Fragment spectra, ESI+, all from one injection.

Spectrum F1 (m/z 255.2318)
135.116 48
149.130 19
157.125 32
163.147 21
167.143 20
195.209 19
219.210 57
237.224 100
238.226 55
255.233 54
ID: The ion is C16H31O2+. Eluted at 7.0 min.

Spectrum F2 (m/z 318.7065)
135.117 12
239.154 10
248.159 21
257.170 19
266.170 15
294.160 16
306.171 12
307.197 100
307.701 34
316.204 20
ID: No confident match or formula. Eluted at 7.0 min.

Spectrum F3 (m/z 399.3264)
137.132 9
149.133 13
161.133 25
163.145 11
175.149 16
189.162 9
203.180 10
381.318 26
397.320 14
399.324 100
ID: The ion is C27H43O2+. Eluted at 7.0 min.

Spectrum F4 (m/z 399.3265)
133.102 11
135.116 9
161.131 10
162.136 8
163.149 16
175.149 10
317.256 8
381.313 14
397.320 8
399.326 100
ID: Best ion formula, uncertain: C27H43O2+. Eluted at 7.0 min.

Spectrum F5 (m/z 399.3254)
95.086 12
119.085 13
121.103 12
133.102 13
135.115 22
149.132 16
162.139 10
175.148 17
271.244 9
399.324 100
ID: The ion is C27H43O2+. Eluted at 7.0 min.

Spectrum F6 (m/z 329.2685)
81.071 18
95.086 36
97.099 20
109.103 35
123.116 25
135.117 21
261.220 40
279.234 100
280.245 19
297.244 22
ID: The ion is C19H37O4+. A better scan would help confirm this. Eluted at 7.0 min.

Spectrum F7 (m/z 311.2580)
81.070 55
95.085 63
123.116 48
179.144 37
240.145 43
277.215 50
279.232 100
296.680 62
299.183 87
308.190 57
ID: The ion is C19H35O3+. Some main peaks are unassigned, so the spectrum may be mixed. Eluted at 7.1 min.

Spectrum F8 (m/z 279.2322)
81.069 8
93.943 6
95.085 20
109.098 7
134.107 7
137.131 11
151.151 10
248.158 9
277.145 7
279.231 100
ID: The ion is C18H31O2+. Eluted at 7.1 min.

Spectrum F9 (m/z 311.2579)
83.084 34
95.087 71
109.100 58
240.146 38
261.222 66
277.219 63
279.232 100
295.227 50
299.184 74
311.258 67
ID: The ion is C19H35O3+. Eluted at 7.1 min.

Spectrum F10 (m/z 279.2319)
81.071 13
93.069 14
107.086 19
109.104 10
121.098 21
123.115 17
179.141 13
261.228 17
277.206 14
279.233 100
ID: The ion is C18H31O2+. Eluted at 7.1 min.

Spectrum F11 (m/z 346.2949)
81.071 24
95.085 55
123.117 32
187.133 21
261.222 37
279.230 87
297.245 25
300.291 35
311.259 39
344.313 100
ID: The ion is C19H40NO4+. Eluted at 7.1 min.
Peak formulas, by exact mass: m/z 95.085 C7H11+ | m/z 123.117 C9H15+ | m/z 187.133 C10H19O3+ | m/z 261.222 C18H29O+ (loss of CH11NO3) | m/z 279.230 C18H31O2+ (loss of CH9NO2) | m/z 300.291 C18H38NO2+ (loss of CH2O2) | m/z 311.259 C19H35O3+ (loss of H2O + NH3)

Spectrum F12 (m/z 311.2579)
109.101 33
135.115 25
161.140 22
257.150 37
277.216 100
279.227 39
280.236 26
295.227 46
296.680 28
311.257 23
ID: Best ion formula, uncertain: C19H35O3+. Some main peaks are unassigned, so the spectrum may be mixed. Eluted at 7.1 min.

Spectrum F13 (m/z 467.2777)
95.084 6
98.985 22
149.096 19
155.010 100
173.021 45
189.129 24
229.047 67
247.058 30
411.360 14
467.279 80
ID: Tentatively the lipid LPG O-16:2 (C22H43O8P, [M+H]+). Eluted at 7.1 min.
Peak formulas, by exact mass: m/z 98.985 H4O4P+ | m/z 149.096 C10H13O+ | m/z 155.010 C3H8O5P+ | m/z 173.021 C3H10O6P+ | m/z 189.129 C13H17O+ | m/z 229.047 C6H14O7P+ | m/z 247.058 C6H16O8P+ | m/z 467.279 precursor

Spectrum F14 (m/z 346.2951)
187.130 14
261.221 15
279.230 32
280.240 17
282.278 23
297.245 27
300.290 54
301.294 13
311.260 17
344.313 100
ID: Best ion formula, uncertain: C19H40NO4+. Eluted at 7.1 min.

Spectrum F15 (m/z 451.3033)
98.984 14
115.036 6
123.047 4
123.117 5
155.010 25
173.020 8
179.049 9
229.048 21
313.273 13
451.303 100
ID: Low-mass fragments fit 123.117 C9H15+. Eluted at 7.1 min.

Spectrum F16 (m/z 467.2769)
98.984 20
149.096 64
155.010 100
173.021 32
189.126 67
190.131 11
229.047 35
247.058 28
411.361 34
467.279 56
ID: Tentatively the lipid LPG O-16:2 (C22H43O8P, [M+H]+). Eluted at 7.1 min.
Peak formulas, by exact mass: m/z 98.984 H4O4P+ | m/z 149.096 C10H13O+ | m/z 155.010 C3H8O5P+ | m/z 173.021 C3H10O6P+ | m/z 189.126 C13H17O+ | m/z 229.047 C6H14O7P+ | m/z 467.279 precursor

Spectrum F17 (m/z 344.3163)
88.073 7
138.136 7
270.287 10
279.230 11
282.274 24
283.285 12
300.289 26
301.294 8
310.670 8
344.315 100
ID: The ion is C20H42NO3+. Eluted at 7.2 min.

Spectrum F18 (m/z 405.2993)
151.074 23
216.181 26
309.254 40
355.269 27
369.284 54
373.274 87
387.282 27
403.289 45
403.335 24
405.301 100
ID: Best ion formula, uncertain: C25H41O4+. Some main peaks are unassigned, so the spectrum may be mixed. Eluted at 7.2 min.

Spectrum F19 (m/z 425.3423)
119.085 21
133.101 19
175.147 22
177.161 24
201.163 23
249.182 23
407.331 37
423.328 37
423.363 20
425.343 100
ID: Precursor loses H2O to 407.331. Low-mass fragments fit 133.101 C10H13+. Eluted at 7.2 min.

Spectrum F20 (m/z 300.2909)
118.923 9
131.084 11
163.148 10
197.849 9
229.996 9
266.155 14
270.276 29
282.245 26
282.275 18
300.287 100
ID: Best ion formula, uncertain: C18H38NO2+. Eluted at 7.2 min.

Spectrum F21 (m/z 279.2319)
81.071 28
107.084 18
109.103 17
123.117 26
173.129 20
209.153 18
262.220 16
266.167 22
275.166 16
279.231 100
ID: Best ion formula, uncertain: C18H31O2+. Eluted at 7.3 min.

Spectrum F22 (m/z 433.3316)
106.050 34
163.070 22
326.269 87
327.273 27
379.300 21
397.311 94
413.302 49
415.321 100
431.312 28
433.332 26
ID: The ion is C27H45O4+. Eluted at 7.3 min.

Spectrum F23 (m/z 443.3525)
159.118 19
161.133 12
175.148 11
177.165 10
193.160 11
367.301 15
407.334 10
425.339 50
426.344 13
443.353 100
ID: Ion C29H47O3+, likely [M+H]+ of C29H46O3; structure open. Eluted at 7.3 min.
Peak formulas, by exact mass: m/z 161.133 C12H17+ | m/z 175.148 C13H19+ | m/z 177.165 C13H21+ | m/z 193.160 C13H21O+ | m/z 367.301 C26H39O+ (loss of C3H8O2) | m/z 407.334 C29H43O+ (loss of 2 H2O) | m/z 425.339 C29H45O2+ (loss of H2O) | m/z 443.353 precursor

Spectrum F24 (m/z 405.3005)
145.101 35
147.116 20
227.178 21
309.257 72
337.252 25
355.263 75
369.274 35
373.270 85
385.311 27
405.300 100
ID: The ion is C25H41O4+. Likely class: Steroids and steroid derivatives. Eluted at 7.3 min.
Peak formulas, by exact mass: m/z 145.101 C11H13+ | m/z 147.116 C11H15+ | m/z 227.178 C17H23+ | m/z 309.257 C23H33+ (loss of C2H8O4) | m/z 337.252 C24H33O+ (loss of CH8O3) | m/z 355.263 C24H35O2+ (loss of CH6O2) | m/z 405.300 precursor

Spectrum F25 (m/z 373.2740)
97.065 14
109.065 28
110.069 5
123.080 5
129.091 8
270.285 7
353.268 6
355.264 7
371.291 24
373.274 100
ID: Best ion formula, uncertain: C24H37O3+. Eluted at 7.3 min.

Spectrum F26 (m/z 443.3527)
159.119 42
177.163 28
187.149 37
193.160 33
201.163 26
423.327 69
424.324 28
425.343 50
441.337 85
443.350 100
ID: The ion is C29H47O3+. A better scan would help confirm this. Eluted at 7.4 min.
Peak formulas, by exact mass: m/z 177.163 C13H21+ | m/z 187.149 C14H19+ | m/z 193.160 C13H21O+ | m/z 201.163 C15H21+ | m/z 425.343 C29H45O2+ (loss of H2O) | m/z 443.350 precursor

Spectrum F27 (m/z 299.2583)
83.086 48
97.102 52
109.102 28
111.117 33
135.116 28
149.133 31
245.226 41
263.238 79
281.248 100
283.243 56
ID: The ion is C18H35O3+. Eluted at 7.4 min.
Peak formulas, by exact mass: m/z 83.086 C6H11+ | m/z 97.102 C7H13+ | m/z 109.102 C8H13+ | m/z 111.117 C8H15+ | m/z 135.116 C10H15+ | m/z 149.133 C11H17+ | m/z 245.226 C18H29+ (loss of 3 H2O) | m/z 263.238 C18H31O+ (loss of 2 H2O) | m/z 281.248 C18H33O2+ (loss of H2O)

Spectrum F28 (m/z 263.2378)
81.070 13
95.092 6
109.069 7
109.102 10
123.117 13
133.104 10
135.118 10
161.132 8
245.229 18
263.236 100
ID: The ion is C18H31O+. Eluted at 7.4 min.

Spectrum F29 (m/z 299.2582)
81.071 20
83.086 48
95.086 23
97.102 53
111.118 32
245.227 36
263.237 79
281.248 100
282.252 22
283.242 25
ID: The ion is C18H35O3+. Eluted at 7.4 min.
Peak formulas, by exact mass: m/z 81.071 C6H9+ | m/z 83.086 C6H11+ | m/z 95.086 C7H11+ | m/z 97.102 C7H13+ | m/z 111.118 C8H15+ | m/z 245.227 C18H29+ (loss of 3 H2O) | m/z 263.237 C18H31O+ (loss of 2 H2O) | m/z 281.248 C18H33O2+ (loss of H2O)

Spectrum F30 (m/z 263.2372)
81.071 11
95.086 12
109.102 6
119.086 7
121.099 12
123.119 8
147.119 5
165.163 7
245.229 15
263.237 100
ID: The ion is C18H31O+. Eluted at 7.4 min.

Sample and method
Organism or sample type: Mus musculus
Mass spectrometer: maXis
Treatment: control with PIC
Material: cecum
Data set: CalTech murine model autism study
